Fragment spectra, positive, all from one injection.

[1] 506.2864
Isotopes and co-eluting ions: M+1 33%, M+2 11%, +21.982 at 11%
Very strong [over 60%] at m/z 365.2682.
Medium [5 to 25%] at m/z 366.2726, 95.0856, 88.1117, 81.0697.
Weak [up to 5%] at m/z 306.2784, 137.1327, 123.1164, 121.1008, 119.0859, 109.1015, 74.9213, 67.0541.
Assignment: Ion formula probably C24H45NO8P+. It comes off at 163 s. Energy setting: 30.
Annotated peaks: 365.2682: C22H37O4+ | 95.0856: C7H11+ | 88.1117: C5H14N+ | 81.0697: C6H9+

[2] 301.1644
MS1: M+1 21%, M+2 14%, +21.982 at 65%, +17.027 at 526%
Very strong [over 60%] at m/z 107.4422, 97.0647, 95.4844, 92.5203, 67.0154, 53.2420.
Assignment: Ion formula probably C15H25O6+. This ion alone may not settle the call. Much of the strong signal is not assigned to this ion. It comes off at 157 s. Energy setting: 30.

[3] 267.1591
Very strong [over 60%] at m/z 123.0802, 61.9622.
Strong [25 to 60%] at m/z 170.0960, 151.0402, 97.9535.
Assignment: Ion formula probably C15H23O4+. The spectrum may be mixed. It comes off at 160 s. Energy setting: 30.

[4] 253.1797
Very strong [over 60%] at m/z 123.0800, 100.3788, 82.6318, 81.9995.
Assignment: Ion formula C15H25O3+; adduct and structure open. This scan alone may not settle the call. Much of the strong signal is not assigned to this ion. The spectrum may be mixed. It comes off at 162 s. Energy setting: 30.

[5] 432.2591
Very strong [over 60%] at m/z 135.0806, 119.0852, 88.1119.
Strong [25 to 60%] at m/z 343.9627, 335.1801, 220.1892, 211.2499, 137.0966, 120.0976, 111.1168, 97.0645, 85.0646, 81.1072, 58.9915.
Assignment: Ion formula probably C21H38NO8+. This spectrum alone may not be enough to confirm it. The spectrum may be mixed. It comes off at 158 s. Energy setting: 30.
Annotated peaks: 137.0966: C9H13O+ | 135.0806: C9H11O+ | 119.0852: C9H11+ | 111.1168: C8H15+ | 97.0645: C6H9O+ | 85.0646: C5H9O+

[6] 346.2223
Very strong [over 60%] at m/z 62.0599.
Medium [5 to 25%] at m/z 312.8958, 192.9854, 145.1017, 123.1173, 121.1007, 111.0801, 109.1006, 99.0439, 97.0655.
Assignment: Ion formula probably C17H32NO6+. This scan alone may not settle the call. The spectrum may be mixed. It comes off at 161 s. Energy setting: 30.
Annotated peaks: 145.1017: C11H13+ | 123.1173: C9H15+ | 121.1007: C9H13+ | 111.0801: C7H11O+ | 109.1006: C8H13+ | 99.0439: C5H7O2+ | 97.0655: C6H9O+ | 62.0599: C2H8NO+

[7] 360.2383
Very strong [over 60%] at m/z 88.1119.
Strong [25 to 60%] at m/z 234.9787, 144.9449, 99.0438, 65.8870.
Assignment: Ion formula probably C18H34NO6+. This scan alone may not settle the call. The spectrum may be mixed. It comes off at 160 s. Energy setting: 30.
Annotated peaks: 99.0438: C5H7O2+ | 88.1119: C5H14N+

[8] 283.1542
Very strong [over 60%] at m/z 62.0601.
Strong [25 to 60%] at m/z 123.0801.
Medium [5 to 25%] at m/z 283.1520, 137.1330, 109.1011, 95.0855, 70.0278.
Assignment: Ion formula probably C15H23O5+. This scan alone may not settle the call. The spectrum may be mixed. It comes off at 160 s. Energy setting: 30.

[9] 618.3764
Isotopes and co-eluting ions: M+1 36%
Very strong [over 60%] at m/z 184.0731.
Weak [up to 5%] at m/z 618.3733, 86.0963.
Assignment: Ion formula probably C31H57NO9P+. It comes off at 159 s. Energy setting: 30.
Annotated peaks: 618.3733: C31H57NO9P+ (precursor) | 184.0731: C5H15NO4P+

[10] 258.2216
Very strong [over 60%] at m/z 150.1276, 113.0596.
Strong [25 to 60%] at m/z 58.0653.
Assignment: Ion formula probably C18H28N+. The spectrum may be mixed. It comes off at 159 s. Energy setting: 30.
Annotated peaks: 150.1276: C10H16N+ | 58.0653: C3H8N+

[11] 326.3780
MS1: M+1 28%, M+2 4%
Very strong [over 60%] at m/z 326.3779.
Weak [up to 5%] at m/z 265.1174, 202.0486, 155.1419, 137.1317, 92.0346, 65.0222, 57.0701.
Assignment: Ion formula probably C22H48N+. This scan alone may not settle the call. It comes off at 161 s. Energy setting: 30.

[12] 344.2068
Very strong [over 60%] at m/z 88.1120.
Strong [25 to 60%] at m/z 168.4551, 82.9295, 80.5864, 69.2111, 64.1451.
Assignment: Ion formula probably C17H30NO6+. This ion alone may not settle the call. Much of the strong signal is not assigned to this ion. The spectrum may be mixed. It comes off at 157 s. Energy setting: 30.

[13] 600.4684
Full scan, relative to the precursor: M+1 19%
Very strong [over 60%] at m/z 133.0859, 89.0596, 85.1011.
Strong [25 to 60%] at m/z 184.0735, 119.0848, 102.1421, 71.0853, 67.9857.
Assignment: [M+NH4]+ of C30H62O10; a weak lead is Polidocanol, CCCCCCCCCCCCOCCOCCOCCOCCOCCOCCOCCOCCOCCO or something close to it. Likely class: Organooxygen compounds. It comes off at 160 s. Energy setting: 30.
Annotated peaks: 184.0735: C9H12O4+• | 133.0859: C6H13O3+ | 119.0848: C9H11+ | 89.0596: C4H9O2+ | 85.1011: C6H13+ | 71.0853: C5H11+
Ranked candidates for C30H62O10 [M+NH4]+: Polidocanol, CCCCCCCCCCCCOCCOCCOCCOCCOCCOCCOCCOCCOCCO (0.69) | something else (0.31)

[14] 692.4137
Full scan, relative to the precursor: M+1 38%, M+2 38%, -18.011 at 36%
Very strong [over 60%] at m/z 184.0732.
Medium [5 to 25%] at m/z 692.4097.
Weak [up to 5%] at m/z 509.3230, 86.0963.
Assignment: Ion formula probably C34H63NO11P+. This ion alone may not settle the call. It comes off at 157 s. Energy setting: 30.
Annotated peaks: 692.4097: C34H63NO11P+ (precursor) | 184.0732: C5H15NO4P+

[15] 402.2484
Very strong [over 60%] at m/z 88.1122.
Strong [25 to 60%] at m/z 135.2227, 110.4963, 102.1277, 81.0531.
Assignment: Ion formula probably C20H36NO7+. This scan alone may not settle the call. The spectrum may be mixed. It comes off at 161 s. Energy setting: 30.
Annotated peaks: 102.1277: C6H16N+ | 88.1122: C5H14N+

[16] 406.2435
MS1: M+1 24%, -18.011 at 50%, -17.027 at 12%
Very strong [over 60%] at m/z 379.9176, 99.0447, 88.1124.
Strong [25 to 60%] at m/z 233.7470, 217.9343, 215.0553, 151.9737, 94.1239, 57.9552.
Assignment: Ion formula probably C19H36NO8+. This scan alone may not settle the call. Much of the strong signal is not assigned to this ion. It comes off at 159 s. Energy setting: 30.

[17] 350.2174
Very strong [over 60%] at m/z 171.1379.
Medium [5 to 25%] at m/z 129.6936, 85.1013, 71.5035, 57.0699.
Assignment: Ion formula probably C16H32NO7+. This scan alone may not settle the call. The spectrum may be mixed. It comes off at 160 s. Energy setting: 30.
Annotated peaks: 171.1379: C10H19O2+ | 85.1013: C6H13+ | 57.0699: C4H9+

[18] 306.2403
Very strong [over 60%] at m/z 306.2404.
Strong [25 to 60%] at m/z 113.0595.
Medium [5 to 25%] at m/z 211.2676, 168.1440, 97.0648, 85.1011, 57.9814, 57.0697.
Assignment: Tentatively the lipid NAE 15:1 (C17H33NO2, [M+Na]+). This ion alone may not settle the call. The spectrum may be mixed. It comes off at 158 s. Energy setting: 30.
Annotated peaks: 306.2404: C17H33NNaO2+ (precursor) | 113.0595: C6H9O2+ | 97.0648: C6H9O+ | 85.1011: C6H13+ | 57.0697: C4H9+

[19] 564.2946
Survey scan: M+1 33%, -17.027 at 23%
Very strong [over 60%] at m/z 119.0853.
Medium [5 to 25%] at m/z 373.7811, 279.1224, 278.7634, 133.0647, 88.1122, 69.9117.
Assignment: Ion formula probably C33H42NO7+. It comes off at 160 s. Energy setting: 30.
Annotated peaks: 279.1224: C15H19O5+ | 133.0647: C9H9O+ | 119.0853: C9H11+

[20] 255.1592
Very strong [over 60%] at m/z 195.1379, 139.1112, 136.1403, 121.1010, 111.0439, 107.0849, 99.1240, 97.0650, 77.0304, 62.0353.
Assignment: Ion formula probably C14H23O4+. The spectrum may be mixed. It comes off at 160 s. Energy setting: 30.
Annotated peaks: 195.1379: C12H19O2+ (C2H4O2 lost) | 139.1112: C9H15O+ | 121.1010: C9H13+ | 111.0439: C6H7O2+ | 107.0849: C8H11+ | 97.0650: C6H9O+
Ranked candidates for C14H22O4 [M+H]+: CCOC1CC2C(=O)CC(C)(C)CC12OC(C)=O (0.16) | something else (0.84)

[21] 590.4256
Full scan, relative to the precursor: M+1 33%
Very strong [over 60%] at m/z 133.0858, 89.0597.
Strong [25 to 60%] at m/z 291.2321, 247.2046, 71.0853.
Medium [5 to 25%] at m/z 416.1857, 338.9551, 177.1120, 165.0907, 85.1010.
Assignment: Tentatively CCCCCCCCCc1ccc(OCCOCCOCCOCCOCCOCCOCCOCCO)cc1 (C31H56O9, [M+NH4]+). Likely class: Phenol ethers. It comes off at 161 s. Energy setting: 30.
Annotated peaks: 291.2321: C19H31O2+ | 247.2046: C17H27O+ | 165.0907: C10H13O2+ | 85.1010: C6H13+ | 71.0853: C5H11+
Ranked candidates for C31H56O9 [M+NH4]+: CCCCCCCCCc1ccc(OCCOCCOCCOCCOCCOCCOCCOCCO)cc1 (0.63) | something else (0.37)

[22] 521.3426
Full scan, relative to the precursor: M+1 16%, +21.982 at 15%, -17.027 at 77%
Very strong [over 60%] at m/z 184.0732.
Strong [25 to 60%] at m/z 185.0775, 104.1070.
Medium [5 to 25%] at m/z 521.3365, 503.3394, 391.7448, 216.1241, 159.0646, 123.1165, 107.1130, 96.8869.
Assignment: Tentatively the lipid LPC 18:2 (C26H50NO7P, [M+H]+). The selected precursor is its M+1 isotope peak. It comes off at 160 s. Energy setting: 30.

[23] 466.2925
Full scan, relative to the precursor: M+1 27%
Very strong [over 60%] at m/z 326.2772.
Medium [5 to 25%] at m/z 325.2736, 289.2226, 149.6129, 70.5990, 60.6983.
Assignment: Ion formula C22H45NO7P+; adduct and structure open. This scan alone may not settle the call. It comes off at 162 s. Energy setting: 30.

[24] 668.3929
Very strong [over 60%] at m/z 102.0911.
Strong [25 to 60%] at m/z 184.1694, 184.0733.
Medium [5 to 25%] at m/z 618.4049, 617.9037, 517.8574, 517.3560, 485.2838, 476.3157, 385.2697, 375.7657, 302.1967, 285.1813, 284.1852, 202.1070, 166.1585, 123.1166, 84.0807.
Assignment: Low-mass fragments fit 166.1585 C11H20N+, 123.1166 C9H15+, 102.0911 C5H12NO+, 84.0807 C5H10N+. Possible markers: 84.0807 (lysine or pipecolate immonium). Formula: undetermined. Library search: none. The spectrum may be mixed. It comes off at 160 s. Energy setting: 30.

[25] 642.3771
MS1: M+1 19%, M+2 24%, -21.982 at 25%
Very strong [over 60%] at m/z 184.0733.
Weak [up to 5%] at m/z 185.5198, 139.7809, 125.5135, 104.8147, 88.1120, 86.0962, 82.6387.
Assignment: Ion formula probably C33H57NO9P+. This scan alone may not settle the call. It comes off at 163 s. Energy setting: 30.
Annotated peaks: 184.0733: C5H15NO4P+ | 88.1120: C5H14N+

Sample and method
Source: Caenorhabditis elegans
MS platform: Thermo Orbitrap ID-X Tribrid
Material: whole worms (day 1 adults)
Genotype: osm-8(dr170) ptr-23(dr180) double mutant
Time: day 1 adult
Method: positive mode lipidomics, C18
Medium: NGM plates with OP50, 51 mM NaCl
Sample: sample source: C.Elegans tissue
Title: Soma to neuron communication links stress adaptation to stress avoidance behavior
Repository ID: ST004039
